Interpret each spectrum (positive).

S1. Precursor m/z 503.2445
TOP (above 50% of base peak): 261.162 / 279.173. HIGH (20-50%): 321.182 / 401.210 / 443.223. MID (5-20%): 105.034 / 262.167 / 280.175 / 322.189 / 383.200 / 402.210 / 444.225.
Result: Ion formula probably C29H36NaO6+. Another ion of the same compound would help confirm this. Elutes at 2.6 min.
Peaks:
  105.034: C7H5O+

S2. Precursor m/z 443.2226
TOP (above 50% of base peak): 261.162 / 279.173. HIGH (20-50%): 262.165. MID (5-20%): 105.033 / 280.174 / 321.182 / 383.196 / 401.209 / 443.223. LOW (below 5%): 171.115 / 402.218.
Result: Ion formula probably C29H31O4+. Another ion of the same compound would help confirm this. Elutes at 2.6 min.
Peaks:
  443.223: C29H31O4+ (precursor)
  401.209: C27H29O3+ loss of C2H2O
  383.196: C27H27O2+ loss of C2H4O2
  321.182: C22H25O2+
  279.173: C20H23O+
  261.162: C20H21+
  171.115: C13H15+
  105.033: C7H5O+

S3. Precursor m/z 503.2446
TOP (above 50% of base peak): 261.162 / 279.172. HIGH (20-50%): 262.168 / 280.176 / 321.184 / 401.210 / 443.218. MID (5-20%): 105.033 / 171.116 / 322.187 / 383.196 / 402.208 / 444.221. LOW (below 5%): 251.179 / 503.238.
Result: Ion formula probably C29H36NaO6+. Another ion of the same compound would help confirm this. Elutes at 2.6 min.
Peaks:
  503.238: C29H36NaO6+ (precursor)
  443.218: C27H32NaO4+ loss of C2H4O2
  171.116: C13H15+
  105.033: C7H5O+

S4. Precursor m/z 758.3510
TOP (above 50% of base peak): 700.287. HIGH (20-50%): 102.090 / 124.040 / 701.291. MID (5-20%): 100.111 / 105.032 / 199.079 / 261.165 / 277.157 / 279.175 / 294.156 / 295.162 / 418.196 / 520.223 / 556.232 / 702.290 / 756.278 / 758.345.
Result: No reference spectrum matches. Tentative formulas, best first: C43H52NO11+ (96% of fragment height). Small ions: 100.111 C6H14N+. Elutes at 2.6 min.

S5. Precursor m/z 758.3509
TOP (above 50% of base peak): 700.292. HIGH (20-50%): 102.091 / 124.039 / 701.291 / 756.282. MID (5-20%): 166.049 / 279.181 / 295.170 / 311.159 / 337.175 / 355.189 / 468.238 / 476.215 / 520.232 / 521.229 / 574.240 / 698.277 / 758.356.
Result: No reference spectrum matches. Tentative formulas, best first: C43H52NO11+ (90% of fragment height). Elutes at 2.6 min.

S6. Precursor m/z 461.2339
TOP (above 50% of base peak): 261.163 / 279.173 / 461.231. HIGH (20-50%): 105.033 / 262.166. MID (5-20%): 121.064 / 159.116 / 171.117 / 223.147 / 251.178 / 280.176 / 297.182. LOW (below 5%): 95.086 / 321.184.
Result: Ion formula probably C29H33O5+. Elutes at 2.7 min.
Peaks:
  461.231: C29H33O5+ (precursor)
  321.184: C22H25O2+
  297.182: C20H25O2+
  279.173: C20H23O+
  261.163: C20H21+
  251.178: C19H23+
  223.147: C17H19+
  171.117: C13H15+
  159.116: C12H15+
  121.064: C8H9O+
  105.033: C7H5O+
  95.086: C7H11+

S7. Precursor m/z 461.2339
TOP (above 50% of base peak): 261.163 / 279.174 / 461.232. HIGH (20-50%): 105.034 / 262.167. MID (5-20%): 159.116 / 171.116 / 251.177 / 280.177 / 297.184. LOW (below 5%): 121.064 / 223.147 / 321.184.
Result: Ion formula probably C29H33O5+. Class: Prenol lipids. Elutes at 2.7 min.
Peaks:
  461.232: C29H33O5+ (precursor)
  321.184: C22H25O2+
  297.184: C20H25O2+
  279.174: C20H23O+
  261.163: C20H21+
  251.177: C19H23+
  223.147: C17H19+
  171.116: C13H15+
  159.116: C12H15+
  121.064: C8H9O+
  105.034: C7H5O+

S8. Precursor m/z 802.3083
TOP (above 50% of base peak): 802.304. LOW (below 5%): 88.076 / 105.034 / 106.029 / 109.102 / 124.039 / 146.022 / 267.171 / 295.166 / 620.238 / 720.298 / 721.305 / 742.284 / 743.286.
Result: Ion formula probably C41H49NNaO14+. Elutes at 2.7 min.
Peaks:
  802.304: C41H49NNaO14+ (precursor)
  124.039: C6H6NO2+
  109.102: C8H13+
  106.029: C6H4NO+
  105.034: C7H5O+
  88.076: C4H10NO+
Candidates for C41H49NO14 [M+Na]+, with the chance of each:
  Jatrophane 5, C=C1C(OC(C)=O)C(O)C(OC(=O)c2cccnc2)C(C)(C)C=CC(C)C(OC(C)=O)C2(O)CC(C)(OC(C)=O)C(OC(=O)c3ccccc3)C2C1OC(C)=O 0.12
  not listed 0.88

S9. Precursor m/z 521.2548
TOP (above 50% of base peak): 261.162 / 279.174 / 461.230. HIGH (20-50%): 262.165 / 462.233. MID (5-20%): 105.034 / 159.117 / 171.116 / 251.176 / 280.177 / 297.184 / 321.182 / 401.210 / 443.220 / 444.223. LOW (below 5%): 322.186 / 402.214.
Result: Ion formula probably C31H37O7+. Elutes at 2.7 min.
Peaks:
  461.230: C29H33O5+ loss of C2H4O2
  443.220: C29H31O4+ loss of C2H6O3
  401.210: C27H29O3+
  321.182: C22H25O2+
  297.184: C20H25O2+
  279.174: C20H23O+
  261.162: C20H21+
  171.116: C13H15+
  159.117: C12H15+
  105.034: C7H5O+

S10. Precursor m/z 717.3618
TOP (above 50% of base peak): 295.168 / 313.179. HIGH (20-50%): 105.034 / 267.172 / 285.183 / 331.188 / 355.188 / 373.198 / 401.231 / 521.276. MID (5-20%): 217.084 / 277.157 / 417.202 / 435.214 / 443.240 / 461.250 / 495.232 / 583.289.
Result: Ion formula probably C37H53N2O12+. Another ion of the same compound would help confirm this. Elutes at 2.7 min.
Peaks:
  313.179: C20H25O3+
  295.168: C20H23O2+
  217.084: C13H13O3+
  105.034: C7H5O+

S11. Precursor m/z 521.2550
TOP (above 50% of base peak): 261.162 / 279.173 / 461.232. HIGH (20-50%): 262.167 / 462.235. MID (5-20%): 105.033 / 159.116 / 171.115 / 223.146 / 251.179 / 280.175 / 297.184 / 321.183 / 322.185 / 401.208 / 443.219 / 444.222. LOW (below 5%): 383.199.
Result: Ion formula probably C31H37O7+. Elutes at 2.7 min.
Peaks:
  461.232: C29H33O5+ loss of C2H4O2
  443.219: C29H31O4+ loss of C2H6O3
  401.208: C27H29O3+
  383.199: C27H27O2+
  321.183: C22H25O2+
  297.184: C20H25O2+
  279.173: C20H23O+
  261.162: C20H21+
  251.179: C19H23+
  223.146: C17H19+
  171.115: C13H15+
  159.116: C12H15+
  105.033: C7H5O+

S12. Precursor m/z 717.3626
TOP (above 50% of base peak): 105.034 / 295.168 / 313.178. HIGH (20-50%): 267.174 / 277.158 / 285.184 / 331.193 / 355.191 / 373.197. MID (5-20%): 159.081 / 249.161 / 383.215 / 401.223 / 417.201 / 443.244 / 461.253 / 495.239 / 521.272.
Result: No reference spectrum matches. Tentative formulas, best first: C42H53O10+ (92% of fragment height); C40H54NaO10+ (100% of fragment height). Elutes at 2.8 min.

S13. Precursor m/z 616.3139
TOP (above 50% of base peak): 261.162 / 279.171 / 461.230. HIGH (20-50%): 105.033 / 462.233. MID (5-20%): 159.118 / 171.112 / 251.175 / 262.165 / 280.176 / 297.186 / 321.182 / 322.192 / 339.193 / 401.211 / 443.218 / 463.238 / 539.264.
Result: Ion formula probably C33H46NO10+. This scan alone may not settle the call. Elutes at 2.8 min.
Peaks:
  539.264: C31H39O8+ loss of C2H7NO2
  339.193: C22H27O3+
  321.182: C22H25O2+
  297.186: C20H25O2+
  279.171: C20H23O+
  261.162: C20H21+
  159.118: C12H15+
  105.033: C7H5O+

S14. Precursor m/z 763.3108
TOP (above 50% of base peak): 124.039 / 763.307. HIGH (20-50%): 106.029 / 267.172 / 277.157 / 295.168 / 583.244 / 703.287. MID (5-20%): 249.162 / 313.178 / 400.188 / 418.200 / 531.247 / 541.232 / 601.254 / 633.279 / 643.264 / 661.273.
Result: Ion formula probably C40H47N2O13+. Elutes at 2.8 min.
Peaks:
  763.307: C40H47N2O13+ (precursor)
  703.287: C38H43N2O11+ loss of C2H4O2
  661.273: C36H41N2O10+
  643.264: C36H39N2O9+
  633.279: C35H41N2O9+
  601.254: C34H37N2O8+
  418.200: C26H28NO4+
  400.188: C26H26NO3+
  249.162: C19H21+
  124.039: C6H6NO2+
  106.029: C6H4NO+

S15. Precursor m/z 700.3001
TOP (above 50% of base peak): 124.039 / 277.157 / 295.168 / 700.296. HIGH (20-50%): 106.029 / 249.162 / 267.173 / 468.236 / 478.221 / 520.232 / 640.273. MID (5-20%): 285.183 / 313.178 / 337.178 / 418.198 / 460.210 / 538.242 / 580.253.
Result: Ion formula probably C36H46NO13+. Elutes at 2.8 min.
Peaks:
  700.296: C36H46NO13+ (precursor)
  640.273: C34H42NO11+ loss of C2H4O2
  580.253: C32H38NO9+
  538.242: C30H36NO8+
  520.232: C30H34NO7+
  478.221: C28H32NO6+
  468.236: C27H34NO6+
  460.210: C28H30NO5+
  418.198: C26H28NO4+
  337.178: C22H25O3+
  313.178: C20H25O3+
  295.168: C20H23O2+
  285.183: C19H25O2+
  277.157: C20H21O+
  267.173: C19H23O+
  249.162: C19H21+
  124.039: C6H6NO2+
  106.029: C6H4NO+

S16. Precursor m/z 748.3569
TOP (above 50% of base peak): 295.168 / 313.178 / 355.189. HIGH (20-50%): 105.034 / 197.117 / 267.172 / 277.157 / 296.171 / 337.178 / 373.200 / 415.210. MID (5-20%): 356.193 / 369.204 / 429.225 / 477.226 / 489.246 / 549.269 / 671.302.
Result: C38H54NO14+; most likely C38H50O14 as [M+NH4]+. No structure assigned. Elutes at 2.8 min.
Peaks:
  671.302: C36H47O12+ loss of C2H7NO2
  549.269: C29H41O10+
  489.246: C27H37O8+
  429.225: C25H33O6+
  415.210: C24H31O6+
  373.200: C22H29O5+
  369.204: C23H29O4+
  355.189: C22H27O4+
  337.178: C22H25O3+
  313.178: C20H25O3+
  295.168: C20H23O2+
  277.157: C20H21O+
  267.172: C19H23O+
  197.117: C11H17O3+
  105.034: C7H5O+

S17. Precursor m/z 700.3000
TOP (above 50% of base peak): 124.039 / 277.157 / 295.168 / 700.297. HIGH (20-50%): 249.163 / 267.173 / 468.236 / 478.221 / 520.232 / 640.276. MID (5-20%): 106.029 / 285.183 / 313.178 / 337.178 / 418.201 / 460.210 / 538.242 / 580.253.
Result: Ion formula probably C36H46NO13+. Elutes at 2.8 min.
Peaks:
  700.297: C36H46NO13+ (precursor)
  640.276: C34H42NO11+ loss of C2H4O2
  580.253: C32H38NO9+
  538.242: C30H36NO8+
  520.232: C30H34NO7+
  478.221: C28H32NO6+
  468.236: C27H34NO6+
  460.210: C28H30NO5+
  418.201: C26H28NO4+
  337.178: C22H25O3+
  313.178: C20H25O3+
  295.168: C20H23O2+
  285.183: C19H25O2+
  277.157: C20H21O+
  267.173: C19H23O+
  249.163: C19H21+
  124.039: C6H6NO2+
  106.029: C6H4NO+

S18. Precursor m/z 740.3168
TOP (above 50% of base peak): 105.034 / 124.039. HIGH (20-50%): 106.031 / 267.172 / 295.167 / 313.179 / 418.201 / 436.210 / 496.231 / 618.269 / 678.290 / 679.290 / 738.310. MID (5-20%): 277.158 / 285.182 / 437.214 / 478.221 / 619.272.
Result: Ion formula probably C39H48NO13+. What was isolated is the M+2 isotope of that ion. Elutes at 2.8 min.

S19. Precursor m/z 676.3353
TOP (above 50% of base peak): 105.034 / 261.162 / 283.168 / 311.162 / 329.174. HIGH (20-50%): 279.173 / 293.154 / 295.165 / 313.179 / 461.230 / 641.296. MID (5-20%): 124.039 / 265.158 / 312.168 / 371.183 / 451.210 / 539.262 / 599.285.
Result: C35H50NO12+; most likely C35H46O12 as [M+NH4]+. No structure assigned. This scan alone may not settle the call. Elutes at 2.9 min.
Peaks:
  641.296: C35H45O11+ loss of H2O + NH3
  599.285: C33H43O10+ loss of C2H7NO2
  539.262: C31H39O8+
  451.210: C27H31O6+
  329.174: C20H25O4+
  313.179: C20H25O3+
  311.162: C20H23O3+
  295.165: C20H23O2+
  293.154: C20H21O2+
  283.168: C19H23O2+
  279.173: C20H23O+
  265.158: C19H21O+
  261.162: C20H21+
  105.034: C7H5O+

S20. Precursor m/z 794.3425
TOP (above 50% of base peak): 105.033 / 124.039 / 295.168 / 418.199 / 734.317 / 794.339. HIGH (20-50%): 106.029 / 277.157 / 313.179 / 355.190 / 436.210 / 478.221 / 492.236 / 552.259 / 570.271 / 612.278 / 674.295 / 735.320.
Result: Ion formula probably C42H52NO14+. Elutes at 3.0 min.
Peaks:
  794.339: C42H52NO14+ (precursor)
  734.317: C40H48NO12+ loss of C2H4O2
  674.295: C38H44NO10+
  492.236: C29H34NO6+
  478.221: C28H32NO6+
  436.210: C26H30NO5+
  418.199: C26H28NO4+
  355.190: C22H27O4+
  313.179: C20H25O3+
  295.168: C20H23O2+
  277.157: C20H21O+
  124.039: C6H6NO2+
  106.029: C6H4NO+
  105.033: C7H5O+

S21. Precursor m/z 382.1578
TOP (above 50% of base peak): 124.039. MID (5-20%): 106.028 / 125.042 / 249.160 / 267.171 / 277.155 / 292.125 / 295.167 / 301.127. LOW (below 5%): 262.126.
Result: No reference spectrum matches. Tentative formulas, best first: C21H24N3O2S+ (95% of fragment height). Elutes at 3.0 min.

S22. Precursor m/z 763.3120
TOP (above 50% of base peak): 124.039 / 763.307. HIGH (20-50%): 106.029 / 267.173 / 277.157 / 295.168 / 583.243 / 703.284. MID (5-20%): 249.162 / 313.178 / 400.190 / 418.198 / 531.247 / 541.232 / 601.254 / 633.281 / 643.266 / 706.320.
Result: Ion formula probably C40H47N2O13+. Elutes at 3.0 min.
Peaks:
  763.307: C40H47N2O13+ (precursor)
  703.284: C38H43N2O11+ loss of C2H4O2
  633.281: C35H41N2O9+
  601.254: C34H37N2O8+
  583.243: C34H35N2O7+
  418.198: C26H28NO4+
  400.190: C26H26NO3+
  295.168: C20H23O2+
  277.157: C20H21O+
  267.173: C19H23O+
  249.162: C19H21+
  124.039: C6H6NO2+
  106.029: C6H4NO+

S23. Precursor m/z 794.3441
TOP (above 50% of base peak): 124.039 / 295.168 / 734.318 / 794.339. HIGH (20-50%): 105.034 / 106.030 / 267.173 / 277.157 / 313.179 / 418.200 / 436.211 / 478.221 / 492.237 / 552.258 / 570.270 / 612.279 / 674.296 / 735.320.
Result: Ion formula probably C42H52NO14+. Elutes at 3.0 min.
Peaks:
  794.339: C42H52NO14+ (precursor)
  734.318: C40H48NO12+ loss of C2H4O2
  674.296: C38H44NO10+
  418.200: C26H28NO4+
  313.179: C20H25O3+
  295.168: C20H23O2+
  277.157: C20H21O+
  267.173: C19H23O+
  124.039: C6H6NO2+
  106.030: C6H4NO+
  105.034: C7H5O+

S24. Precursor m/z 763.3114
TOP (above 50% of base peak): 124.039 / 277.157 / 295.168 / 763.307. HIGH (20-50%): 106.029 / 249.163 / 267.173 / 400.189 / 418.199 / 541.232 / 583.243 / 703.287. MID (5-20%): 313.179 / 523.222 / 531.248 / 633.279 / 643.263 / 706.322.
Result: Ion formula probably C40H47N2O13+. Elutes at 3.0 min.
Peaks:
  763.307: C40H47N2O13+ (precursor)
  703.287: C38H43N2O11+ loss of C2H4O2
  643.263: C36H39N2O9+
  633.279: C35H41N2O9+
  583.243: C34H35N2O7+
  418.199: C26H28NO4+
  400.189: C26H26NO3+
  295.168: C20H23O2+
  267.173: C19H23O+
  249.163: C19H21+
  124.039: C6H6NO2+
  106.029: C6H4NO+

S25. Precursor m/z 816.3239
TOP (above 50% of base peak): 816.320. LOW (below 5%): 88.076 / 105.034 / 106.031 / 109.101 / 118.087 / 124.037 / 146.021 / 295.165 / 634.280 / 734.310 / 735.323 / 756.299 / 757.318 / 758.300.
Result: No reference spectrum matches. No formula scored well. Mass differences fit C2H4O2 to 756.299. Small ions: 118.087 C5H12NO2+, 88.076 C4H10NO+. Elutes at 3.0 min.

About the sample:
Organism or sample type: Euphorbia peplus
Mass spectrometer: Maxis II q-TOF
Preparation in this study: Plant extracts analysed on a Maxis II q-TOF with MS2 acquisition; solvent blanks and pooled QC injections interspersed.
Project: Various plant parts
